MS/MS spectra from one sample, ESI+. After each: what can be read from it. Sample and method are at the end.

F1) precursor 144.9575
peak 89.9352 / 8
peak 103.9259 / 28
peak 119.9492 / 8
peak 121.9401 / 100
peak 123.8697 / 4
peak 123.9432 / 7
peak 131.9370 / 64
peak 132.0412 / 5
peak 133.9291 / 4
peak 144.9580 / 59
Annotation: Reads as inorganic or metal-containing ion. Observed at 7.4 min.

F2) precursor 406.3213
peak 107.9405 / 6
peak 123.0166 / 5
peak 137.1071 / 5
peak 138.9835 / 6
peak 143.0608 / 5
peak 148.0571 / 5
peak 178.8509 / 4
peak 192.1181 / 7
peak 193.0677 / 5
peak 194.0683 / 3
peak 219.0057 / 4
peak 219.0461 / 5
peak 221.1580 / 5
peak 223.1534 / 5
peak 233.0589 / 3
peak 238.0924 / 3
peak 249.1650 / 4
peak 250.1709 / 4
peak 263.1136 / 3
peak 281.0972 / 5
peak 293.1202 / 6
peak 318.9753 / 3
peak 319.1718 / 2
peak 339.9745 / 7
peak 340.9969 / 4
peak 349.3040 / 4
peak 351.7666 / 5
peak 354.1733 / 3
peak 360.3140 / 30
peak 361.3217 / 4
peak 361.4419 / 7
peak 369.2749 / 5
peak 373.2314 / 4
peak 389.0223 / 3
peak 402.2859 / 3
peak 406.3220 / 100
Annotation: Losses from the precursor: CH2O2 to 360.3140. No confident formula. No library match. Observed at 7.6 min.

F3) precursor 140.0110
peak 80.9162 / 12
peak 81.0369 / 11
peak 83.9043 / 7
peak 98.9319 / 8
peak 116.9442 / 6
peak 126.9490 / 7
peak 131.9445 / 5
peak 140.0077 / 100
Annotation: Reads as inorganic or metal-containing ion. Observed at 7.8 min.

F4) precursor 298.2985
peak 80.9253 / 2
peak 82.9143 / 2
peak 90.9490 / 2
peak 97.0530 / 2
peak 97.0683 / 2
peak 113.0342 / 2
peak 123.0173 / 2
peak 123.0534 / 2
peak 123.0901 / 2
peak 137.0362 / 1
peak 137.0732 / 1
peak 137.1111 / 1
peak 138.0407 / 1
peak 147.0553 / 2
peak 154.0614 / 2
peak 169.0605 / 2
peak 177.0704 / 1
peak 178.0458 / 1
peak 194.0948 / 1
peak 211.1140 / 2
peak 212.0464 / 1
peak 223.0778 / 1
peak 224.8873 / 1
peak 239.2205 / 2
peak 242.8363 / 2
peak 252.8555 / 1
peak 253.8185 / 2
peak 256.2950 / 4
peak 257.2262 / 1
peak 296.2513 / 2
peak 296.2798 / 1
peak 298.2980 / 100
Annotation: No confident formula. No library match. Observed at 8.0 min.

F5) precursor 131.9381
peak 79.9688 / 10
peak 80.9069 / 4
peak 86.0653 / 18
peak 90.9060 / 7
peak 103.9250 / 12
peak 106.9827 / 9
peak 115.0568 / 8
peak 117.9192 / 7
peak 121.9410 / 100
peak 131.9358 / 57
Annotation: Reads as inorganic or metal-containing ion. Observed at 8.6 min.

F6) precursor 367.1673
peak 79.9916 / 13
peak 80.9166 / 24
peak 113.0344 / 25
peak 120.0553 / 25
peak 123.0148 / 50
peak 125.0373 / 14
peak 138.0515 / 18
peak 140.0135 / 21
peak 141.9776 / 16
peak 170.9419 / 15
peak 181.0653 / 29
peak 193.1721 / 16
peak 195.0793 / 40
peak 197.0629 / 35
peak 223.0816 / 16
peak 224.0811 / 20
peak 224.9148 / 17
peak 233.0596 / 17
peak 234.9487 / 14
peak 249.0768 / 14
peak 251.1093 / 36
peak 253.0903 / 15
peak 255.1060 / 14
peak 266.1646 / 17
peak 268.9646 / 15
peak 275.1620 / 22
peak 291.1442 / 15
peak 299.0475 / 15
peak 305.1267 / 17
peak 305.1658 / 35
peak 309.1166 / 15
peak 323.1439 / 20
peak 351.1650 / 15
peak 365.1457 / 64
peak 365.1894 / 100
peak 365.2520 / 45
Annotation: No confident formula. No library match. Observed at 8.7 min.

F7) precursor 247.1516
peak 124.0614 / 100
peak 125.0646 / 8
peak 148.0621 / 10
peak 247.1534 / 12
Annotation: No confident formula. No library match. Observed at 8.7 min.

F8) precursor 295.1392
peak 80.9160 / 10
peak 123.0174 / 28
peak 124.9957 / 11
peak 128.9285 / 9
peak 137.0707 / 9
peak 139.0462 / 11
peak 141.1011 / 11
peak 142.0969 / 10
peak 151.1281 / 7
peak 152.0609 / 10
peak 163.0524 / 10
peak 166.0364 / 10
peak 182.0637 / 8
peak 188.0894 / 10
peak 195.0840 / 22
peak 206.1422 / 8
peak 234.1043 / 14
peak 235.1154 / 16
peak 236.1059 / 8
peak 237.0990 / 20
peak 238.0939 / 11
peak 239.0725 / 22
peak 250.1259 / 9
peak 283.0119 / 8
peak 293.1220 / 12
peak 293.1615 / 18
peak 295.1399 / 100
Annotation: Losses from the precursor: C2H4O2 to 235.1154. No confident formula. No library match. Observed at 8.9 min.

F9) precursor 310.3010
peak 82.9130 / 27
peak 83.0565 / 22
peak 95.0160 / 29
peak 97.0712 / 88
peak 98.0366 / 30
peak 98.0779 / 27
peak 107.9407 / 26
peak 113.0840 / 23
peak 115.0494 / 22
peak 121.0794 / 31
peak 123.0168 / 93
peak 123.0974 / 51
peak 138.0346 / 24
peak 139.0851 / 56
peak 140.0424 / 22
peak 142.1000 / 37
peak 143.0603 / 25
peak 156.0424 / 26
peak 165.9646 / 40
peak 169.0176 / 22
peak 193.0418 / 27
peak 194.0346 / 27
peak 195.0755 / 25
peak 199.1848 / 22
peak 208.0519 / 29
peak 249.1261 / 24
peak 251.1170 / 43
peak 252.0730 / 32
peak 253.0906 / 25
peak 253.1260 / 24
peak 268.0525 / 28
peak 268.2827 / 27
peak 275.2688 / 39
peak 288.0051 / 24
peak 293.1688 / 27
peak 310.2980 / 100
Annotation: No confident formula. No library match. Observed at 8.9 min.

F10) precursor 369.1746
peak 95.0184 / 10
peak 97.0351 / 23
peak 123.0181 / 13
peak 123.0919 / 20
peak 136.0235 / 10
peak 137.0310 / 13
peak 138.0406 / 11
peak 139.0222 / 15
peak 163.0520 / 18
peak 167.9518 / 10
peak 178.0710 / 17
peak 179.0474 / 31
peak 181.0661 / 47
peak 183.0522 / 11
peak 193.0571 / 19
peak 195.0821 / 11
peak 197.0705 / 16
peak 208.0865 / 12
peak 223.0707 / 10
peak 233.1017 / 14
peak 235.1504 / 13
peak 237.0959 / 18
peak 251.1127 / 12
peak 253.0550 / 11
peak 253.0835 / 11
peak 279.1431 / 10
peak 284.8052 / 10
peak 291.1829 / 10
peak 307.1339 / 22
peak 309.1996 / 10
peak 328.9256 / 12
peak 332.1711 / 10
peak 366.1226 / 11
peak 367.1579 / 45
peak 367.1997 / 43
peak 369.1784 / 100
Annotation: No confident formula. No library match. Observed at 9.1 min.

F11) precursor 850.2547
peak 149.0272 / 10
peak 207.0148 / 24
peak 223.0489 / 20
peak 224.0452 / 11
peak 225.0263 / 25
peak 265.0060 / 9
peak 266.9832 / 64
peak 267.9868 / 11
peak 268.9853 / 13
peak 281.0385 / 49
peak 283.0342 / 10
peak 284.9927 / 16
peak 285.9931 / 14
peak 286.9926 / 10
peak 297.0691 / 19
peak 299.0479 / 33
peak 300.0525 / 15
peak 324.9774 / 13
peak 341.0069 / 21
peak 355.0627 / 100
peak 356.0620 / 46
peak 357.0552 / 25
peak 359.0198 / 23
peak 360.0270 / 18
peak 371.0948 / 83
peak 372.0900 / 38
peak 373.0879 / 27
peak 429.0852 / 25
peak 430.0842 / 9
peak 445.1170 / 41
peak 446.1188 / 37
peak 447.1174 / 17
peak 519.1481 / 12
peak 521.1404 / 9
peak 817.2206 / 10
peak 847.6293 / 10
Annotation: Best ion formula, uncertain: C42H44NO18+. This ion alone may not settle the call. Observed at 9.3 min.
Peak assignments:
225.0263: C9H7NO6+•
266.9832: C3H7O14+
284.9927: C3H9O15+
356.0620: C14H14NO10+
360.0270: C5H14NO17+
445.1170: C15H25O15+
519.1481: C25H27O12+
817.2206: C41H39NO17+•

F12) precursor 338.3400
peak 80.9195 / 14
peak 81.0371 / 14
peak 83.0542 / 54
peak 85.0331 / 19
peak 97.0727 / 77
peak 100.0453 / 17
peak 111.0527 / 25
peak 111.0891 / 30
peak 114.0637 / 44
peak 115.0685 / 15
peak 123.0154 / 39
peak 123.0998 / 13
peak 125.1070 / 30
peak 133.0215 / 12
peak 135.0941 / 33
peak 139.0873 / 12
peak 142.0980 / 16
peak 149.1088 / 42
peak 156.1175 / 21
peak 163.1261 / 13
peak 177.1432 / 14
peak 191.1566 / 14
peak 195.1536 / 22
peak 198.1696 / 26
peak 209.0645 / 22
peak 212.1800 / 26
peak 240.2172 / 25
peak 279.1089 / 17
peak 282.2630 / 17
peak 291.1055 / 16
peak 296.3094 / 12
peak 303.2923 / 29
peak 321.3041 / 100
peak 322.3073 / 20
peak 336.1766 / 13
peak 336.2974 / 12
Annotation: No confident formula. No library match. Observed at 9.3 min.

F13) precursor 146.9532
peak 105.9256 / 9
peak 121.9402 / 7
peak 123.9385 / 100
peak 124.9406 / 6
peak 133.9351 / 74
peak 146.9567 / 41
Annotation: Reads as inorganic or metal-containing ion. Observed at 9.3 min.

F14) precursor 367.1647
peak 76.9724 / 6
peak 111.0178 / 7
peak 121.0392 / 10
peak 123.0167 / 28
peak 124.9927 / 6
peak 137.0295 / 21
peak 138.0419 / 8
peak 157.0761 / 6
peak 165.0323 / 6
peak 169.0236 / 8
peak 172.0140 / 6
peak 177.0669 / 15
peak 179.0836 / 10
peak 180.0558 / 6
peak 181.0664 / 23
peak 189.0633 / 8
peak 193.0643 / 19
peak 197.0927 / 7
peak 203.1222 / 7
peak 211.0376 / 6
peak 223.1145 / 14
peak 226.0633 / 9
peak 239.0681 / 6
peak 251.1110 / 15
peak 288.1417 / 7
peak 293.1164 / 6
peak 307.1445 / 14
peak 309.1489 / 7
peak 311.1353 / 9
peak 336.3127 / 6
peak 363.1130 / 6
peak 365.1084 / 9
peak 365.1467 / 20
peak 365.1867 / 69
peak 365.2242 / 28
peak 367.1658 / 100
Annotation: No confident formula. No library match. Observed at 9.4 min.

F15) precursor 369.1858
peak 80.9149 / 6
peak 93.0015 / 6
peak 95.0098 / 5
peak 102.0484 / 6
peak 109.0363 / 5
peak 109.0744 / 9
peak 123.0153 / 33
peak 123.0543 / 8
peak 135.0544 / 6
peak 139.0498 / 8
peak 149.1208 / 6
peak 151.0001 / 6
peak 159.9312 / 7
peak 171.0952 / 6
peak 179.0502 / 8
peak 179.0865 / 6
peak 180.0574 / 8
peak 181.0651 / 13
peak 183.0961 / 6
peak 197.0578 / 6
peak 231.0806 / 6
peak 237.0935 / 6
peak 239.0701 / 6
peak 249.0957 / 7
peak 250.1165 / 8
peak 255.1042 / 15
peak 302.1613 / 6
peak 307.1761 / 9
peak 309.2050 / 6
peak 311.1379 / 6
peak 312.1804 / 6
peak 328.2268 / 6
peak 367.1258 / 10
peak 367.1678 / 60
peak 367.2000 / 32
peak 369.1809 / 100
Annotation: No confident formula. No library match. Observed at 9.6 min.

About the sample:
Mass spectrometer: maXis
Study design: Evaluation of a fecal sampling kit by LC-MS, comparing swab storage solutions of 95% versus 100% ethanol. Kit components (swabs, solutions) and solvents were run as blanks alongside human fecal swab samples.
Run details: run type: blank
Study: 20200205 FecalKit LCMS Evaluation
Tags: fecal, swabs
MassIVE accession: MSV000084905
